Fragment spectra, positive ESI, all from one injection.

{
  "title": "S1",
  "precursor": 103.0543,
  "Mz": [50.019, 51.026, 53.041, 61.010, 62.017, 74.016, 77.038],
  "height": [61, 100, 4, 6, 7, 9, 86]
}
Composition C8H7+; not identified further. May be an in-source fragment. Much of the strong signal is not assigned to this ion. Retention 117 s.

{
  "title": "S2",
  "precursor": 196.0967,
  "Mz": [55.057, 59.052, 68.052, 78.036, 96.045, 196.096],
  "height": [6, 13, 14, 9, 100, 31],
  "ion": ["", "", "", "", "C5H6NO+", "C10H14NO3+ precursor"]
}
Best ion formula, uncertain: C10H14NO3+. Another ion of the same compound would help confirm this. Retention 119 s.

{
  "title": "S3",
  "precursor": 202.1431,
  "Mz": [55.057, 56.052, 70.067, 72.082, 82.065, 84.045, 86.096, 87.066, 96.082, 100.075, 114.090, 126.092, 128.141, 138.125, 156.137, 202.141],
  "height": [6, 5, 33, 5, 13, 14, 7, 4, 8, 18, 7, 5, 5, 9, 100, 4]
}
Best ion formula, uncertain: C10H20NO3+. This spectrum alone may not be enough to confirm it. Retention 133 s.

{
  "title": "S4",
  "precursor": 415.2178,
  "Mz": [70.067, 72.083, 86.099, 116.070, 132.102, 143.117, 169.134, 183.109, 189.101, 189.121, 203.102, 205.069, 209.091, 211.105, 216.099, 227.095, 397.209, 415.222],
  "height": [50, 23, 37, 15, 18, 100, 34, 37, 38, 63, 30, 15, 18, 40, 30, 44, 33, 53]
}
Neutral losses: H2O to 397.209. By mass alone: 116.070 C5H10NO2+. No confident formula. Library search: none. Retention 133 s.

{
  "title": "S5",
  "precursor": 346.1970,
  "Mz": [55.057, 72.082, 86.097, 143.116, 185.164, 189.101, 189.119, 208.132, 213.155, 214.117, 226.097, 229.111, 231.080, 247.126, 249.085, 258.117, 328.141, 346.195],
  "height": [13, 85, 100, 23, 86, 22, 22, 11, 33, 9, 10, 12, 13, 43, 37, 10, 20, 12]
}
Composition C15H28N3O6+; not identified further. A better scan would help confirm this. Retention 134 s.

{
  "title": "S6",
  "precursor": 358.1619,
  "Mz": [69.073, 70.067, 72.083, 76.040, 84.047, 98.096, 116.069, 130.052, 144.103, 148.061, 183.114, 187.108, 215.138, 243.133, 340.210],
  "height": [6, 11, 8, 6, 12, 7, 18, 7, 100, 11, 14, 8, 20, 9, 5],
  "ion": ["", "", "", "C2H6NO2+", "", "C6H12N+", "", "", "C7H14NO2+", "C5H10NO4+", "C9H15N2O2+", "C8H15N2O3+", "", "C11H19N2O4+", ""]
}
Best ion formula, uncertain: C15H24N3O7+. This spectrum alone may not be enough to confirm it. Retention 164 s.

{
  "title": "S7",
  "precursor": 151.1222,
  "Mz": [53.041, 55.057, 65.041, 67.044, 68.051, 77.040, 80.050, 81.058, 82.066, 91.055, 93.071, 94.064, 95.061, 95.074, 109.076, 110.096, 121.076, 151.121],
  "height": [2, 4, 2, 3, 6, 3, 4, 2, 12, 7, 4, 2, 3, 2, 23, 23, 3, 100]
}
Neutral losses: C3H6 to 109.076, C4H8 to 95.061. Ranked ion formulas (unconfirmed): C9H15N2+, score 0.78. Top candidate: [M+H]+ of C9H14N2. If C9H15N2+: fragment formulas: 121.076 C7H9N2+, 110.096 C7H12N+, 109.076 C6H9N2+, 95.061 C5H7N2+, 93.071 C7H9+, 91.055 C7H7+, 82.066 C5H8N+, 80.050 C5H6N+. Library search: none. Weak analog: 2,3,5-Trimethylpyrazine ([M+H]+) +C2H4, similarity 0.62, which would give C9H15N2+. Retention 165 s.

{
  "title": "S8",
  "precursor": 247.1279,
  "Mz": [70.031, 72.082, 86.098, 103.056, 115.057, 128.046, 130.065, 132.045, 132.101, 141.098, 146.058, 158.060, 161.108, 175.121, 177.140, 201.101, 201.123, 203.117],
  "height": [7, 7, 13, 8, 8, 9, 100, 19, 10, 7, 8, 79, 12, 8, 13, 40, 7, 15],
  "ion": ["", "", "", "C8H7+", "", "", "C9H8N+", "C8H6NO+", "C6H14NO2+", "", "", "C10H8NO+ (H11NO4 lost)", "", "", "", "", "C9H17N2O3+ (CH2O2 lost)", ""]
}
Best ion formula, uncertain: C10H19N2O5+. A better scan would help confirm this. Retention 167 s.
Ranked candidates for C10H18N2O5 [M+H]+: beta-Aspartylleucine, CC(C)CC(NC(=O)CC(N)C(=O)O)C(=O)O, p=0.27 | not listed, p=0.73

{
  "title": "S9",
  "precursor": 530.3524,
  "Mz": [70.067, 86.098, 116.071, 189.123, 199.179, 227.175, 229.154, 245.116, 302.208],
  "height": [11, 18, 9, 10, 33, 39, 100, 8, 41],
  "ion": ["", "", "C5H10NO2+", "", "", "C12H23N2O2+", "C11H21N2O3+", "C10H17N2O5+", "C14H28N3O4+"]
}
Best ion formula, uncertain: C25H48N5O7+. This spectrum alone may not be enough to confirm it. Retention 172 s.

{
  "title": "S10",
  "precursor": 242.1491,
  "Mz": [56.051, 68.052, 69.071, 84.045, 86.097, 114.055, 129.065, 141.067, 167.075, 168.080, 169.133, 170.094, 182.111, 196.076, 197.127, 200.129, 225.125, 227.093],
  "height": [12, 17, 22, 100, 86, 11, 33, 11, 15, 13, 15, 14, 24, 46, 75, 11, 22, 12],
  "ion": ["", "", "C5H9+", "C4H6NO+", "C5H12N+", "C5H8NO2+", "", "C6H9N2O2+", "", "", "C9H17N2O+ (C2H3NO2 lost)", "", "", "", "", "C10H18NO3+ (CH2N2 lost)", "C11H17N2O3+ (NH3 lost)", ""]
}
Likely formula C11H19N3O3 ([M+H]+, ion C11H20N3O3+). Class: Carboxylic acids and derivatives. Retention 173 s.

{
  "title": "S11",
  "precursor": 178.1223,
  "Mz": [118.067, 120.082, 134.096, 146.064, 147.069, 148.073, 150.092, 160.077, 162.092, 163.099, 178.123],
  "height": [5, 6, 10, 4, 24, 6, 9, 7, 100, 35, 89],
  "ion": ["", "C8H10N+ (C3H6O lost)", "C9H12N+ (C2H4O lost)", "", "", "", "C9H12NO+ (C2H4 lost)", "", "C10H12NO+ (CH4 lost)", "C10H13NO+•", "C11H16NO+ precursor"]
}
Likely formula C11H15NO ([M+H]+, ion C11H16NO+). Retention 174 s.

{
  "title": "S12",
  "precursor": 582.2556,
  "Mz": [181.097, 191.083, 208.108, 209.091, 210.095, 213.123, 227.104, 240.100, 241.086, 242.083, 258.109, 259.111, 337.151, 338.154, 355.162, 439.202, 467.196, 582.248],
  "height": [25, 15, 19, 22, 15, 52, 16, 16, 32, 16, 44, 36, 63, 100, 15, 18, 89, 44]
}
Best ion formula, uncertain: C25H37N6O10+. What was isolated is the M+1 isotope of that ion. Retention 174 s.

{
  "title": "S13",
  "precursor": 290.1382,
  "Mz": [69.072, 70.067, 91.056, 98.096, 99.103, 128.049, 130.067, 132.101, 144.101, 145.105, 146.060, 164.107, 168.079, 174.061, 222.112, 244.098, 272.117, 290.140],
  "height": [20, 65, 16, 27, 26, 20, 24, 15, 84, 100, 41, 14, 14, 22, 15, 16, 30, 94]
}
Likely formula C16H19NO4 ([M+H]+, ion C16H20NO4+). Retention 175 s.

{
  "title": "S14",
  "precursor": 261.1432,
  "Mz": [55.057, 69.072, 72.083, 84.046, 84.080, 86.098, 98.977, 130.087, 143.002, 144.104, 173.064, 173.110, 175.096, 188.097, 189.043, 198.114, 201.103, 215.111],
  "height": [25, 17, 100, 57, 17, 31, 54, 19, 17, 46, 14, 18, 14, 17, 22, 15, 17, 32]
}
Composition C11H21N2O5+; not identified further. A better scan would help confirm this. Much of the strong signal is not assigned to this ion. Retention 177 s.

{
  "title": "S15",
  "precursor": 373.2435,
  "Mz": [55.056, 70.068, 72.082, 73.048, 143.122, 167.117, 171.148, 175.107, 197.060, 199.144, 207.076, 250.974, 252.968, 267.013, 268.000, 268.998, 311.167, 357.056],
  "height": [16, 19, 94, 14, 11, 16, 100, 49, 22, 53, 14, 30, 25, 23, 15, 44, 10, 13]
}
Best ion formula, uncertain: C17H33N4O5+. Retention 178 s.

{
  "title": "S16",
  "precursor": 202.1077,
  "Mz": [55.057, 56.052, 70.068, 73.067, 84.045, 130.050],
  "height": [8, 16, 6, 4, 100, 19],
  "ion": ["", "", "", "", "C4H6NO+", "C5H8NO3+ (C4H8O lost)"]
}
Best ion formula, uncertain: C9H16NO4+. This spectrum alone may not be enough to confirm it. Retention 204 s.

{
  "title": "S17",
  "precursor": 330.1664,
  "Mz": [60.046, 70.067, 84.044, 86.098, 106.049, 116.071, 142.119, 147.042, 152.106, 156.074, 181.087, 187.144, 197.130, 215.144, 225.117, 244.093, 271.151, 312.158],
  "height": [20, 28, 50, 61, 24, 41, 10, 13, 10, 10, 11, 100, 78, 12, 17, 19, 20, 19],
  "ion": ["", "", "C4H6NO+", "C5H12N+", "C3H8NO3+", "C5H10NO2+", "", "C7H5N3O+•", "", "", "C10H13O3+", "C9H19N2O2+", "C10H17N2O2+", "", "", "C9H14N3O5+ (C5H10O lost)", "C12H21N3O4+•", "C14H22N3O5+ (H2O lost)"]
}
Best ion formula, uncertain: C14H24N3O6+. A better scan would help confirm this. Retention 210 s.
Ranked candidates: Glu-Ile-Ser, CCC(C)C(NC(=O)C(N)CCC(=O)O)C(=O)NC(CO)C(=O)O as [M+H-H2O]+, p=0.08 | CCC(C)C(NC(=O)C1CCC(=O)N1)C(=O)NC(CO)C(=O)O as [M+H]+ (in silico), p=0.05 | not listed, p=0.87

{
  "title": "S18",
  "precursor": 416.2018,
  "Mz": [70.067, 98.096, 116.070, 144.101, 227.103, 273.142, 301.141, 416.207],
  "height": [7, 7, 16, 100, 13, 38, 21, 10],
  "ion": ["", "C6H12N+", "C5H10NO2+", "C7H14NO2+", "C10H15N2O4+", "", "C13H21N2O6+", "C18H30N3O8+ precursor"]
}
Best ion formula, uncertain: C18H30N3O8+. Retention 210 s.

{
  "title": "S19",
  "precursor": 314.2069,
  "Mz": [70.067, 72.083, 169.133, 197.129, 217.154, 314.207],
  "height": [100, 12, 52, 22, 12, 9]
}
Best ion formula, uncertain: C15H28N3O4+. Another ion of the same compound would help confirm this. Much of the strong signal is not assigned to this ion. Retention 214 s.

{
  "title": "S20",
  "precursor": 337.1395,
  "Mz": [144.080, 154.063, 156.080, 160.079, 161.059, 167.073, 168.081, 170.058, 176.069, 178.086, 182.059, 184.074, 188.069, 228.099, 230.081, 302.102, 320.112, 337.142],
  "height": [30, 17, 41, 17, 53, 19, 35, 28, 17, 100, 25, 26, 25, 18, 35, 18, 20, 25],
  "ion": ["C10H10N+", "C8H10O3+•", "C11H10N+", "", "C10H9O2+", "C12H9N+•", "C12H10N+", "C8H10O4+•", "", "C10H12NO2+", "C9H10O4+•", "C9H12O4+•", "", "C11H16O5+•", "C13H12NO3+", "C16H16NO5+ (H2O + NH3 lost)", "C16H18NO6+ (NH3 lost)", "C16H21N2O6+ precursor"]
}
Likely formula C16H20N2O6 ([M+H]+, ion C16H21N2O6+). Retention 216 s.

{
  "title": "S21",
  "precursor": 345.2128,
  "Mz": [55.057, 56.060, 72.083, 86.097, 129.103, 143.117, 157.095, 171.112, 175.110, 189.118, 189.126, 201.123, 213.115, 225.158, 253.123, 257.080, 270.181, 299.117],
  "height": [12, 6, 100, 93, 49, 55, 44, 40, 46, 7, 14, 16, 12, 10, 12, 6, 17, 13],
  "ion": ["", "", "", "C5H12N+", "C6H13N2O+", "C7H15N2O+", "", "C8H15N2O2+", "C10H13N3+•", "", "C11H15N3+•", "C9H17N2O3+", "C12H13N4+", "", "", "", "C13H24N3O3+ (C2H5NO2 lost)", ""]
}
Likely formula C15H28N4O5 ([M+H]+, ion C15H29N4O5+). Class: Polypeptides. Retention 219 s.
Ranked candidates for C15H28N4O5 [M+H]+: CCC(C)C(NC(=O)CN)C(=O)NC(C(=O)NCC(=O)O)C(C)C (in silico), p=0.07 | CCC(C)C(N)C(=O)NCC(=O)NC(C(=O)NCC(=O)O)C(C)C (in silico), p=0.06 | not listed, p=0.87

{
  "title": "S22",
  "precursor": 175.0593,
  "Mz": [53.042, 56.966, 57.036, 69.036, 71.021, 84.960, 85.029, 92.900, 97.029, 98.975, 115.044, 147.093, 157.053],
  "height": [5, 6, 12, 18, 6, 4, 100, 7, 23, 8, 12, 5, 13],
  "ion": ["", "", "", "", "", "", "C4H5O2+ (C3H6O3 lost)", "", "C5H5O2+ (C2H6O3 lost)", "", "", "", ""]
}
Best ion formula, uncertain: C7H11O5+. This spectrum alone may not be enough to confirm it. Retention 256 s.
Ranked candidates for C7H12O6 [M+H-H2O]+: CC(=O)OC1C(CO)OC(O)C1O, p=0.16 | CC(=O)OC1C(O)OC(CO)C1O, p=0.10 | not listed, p=0.74

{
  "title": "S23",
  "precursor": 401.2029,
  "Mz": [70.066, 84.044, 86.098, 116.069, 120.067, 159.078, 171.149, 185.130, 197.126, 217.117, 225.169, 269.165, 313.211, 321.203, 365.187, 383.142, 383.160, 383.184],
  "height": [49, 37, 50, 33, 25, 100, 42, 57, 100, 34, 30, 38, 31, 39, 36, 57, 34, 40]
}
By mass alone: 120.067 C4H10NO3+, 84.044 C4H6NO+, 70.066 C4H8N+. No confident formula. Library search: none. Retention 263 s.

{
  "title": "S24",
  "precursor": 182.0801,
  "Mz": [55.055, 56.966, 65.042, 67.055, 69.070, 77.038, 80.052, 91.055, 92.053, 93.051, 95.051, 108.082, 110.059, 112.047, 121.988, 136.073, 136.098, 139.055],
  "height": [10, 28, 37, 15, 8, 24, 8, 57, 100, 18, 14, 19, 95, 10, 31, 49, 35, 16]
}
Likely formula C9H11NO3 ([M+H]+, ion C9H12NO3+). Much of the strong signal is not assigned to this ion. Retention 264 s.

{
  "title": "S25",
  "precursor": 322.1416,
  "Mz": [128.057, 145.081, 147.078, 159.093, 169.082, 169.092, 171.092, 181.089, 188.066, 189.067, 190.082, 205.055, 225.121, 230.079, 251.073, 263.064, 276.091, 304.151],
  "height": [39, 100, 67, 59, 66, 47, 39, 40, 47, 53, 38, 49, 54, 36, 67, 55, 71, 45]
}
By mass alone: 171.092 C11H11N2+. No confident formula. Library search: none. Retention 266 s.

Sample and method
Source given for the study: vinegar
Acquired on: Agilent 5977B,  TripleTOF5600
Material: commercial vinegar
Dataset: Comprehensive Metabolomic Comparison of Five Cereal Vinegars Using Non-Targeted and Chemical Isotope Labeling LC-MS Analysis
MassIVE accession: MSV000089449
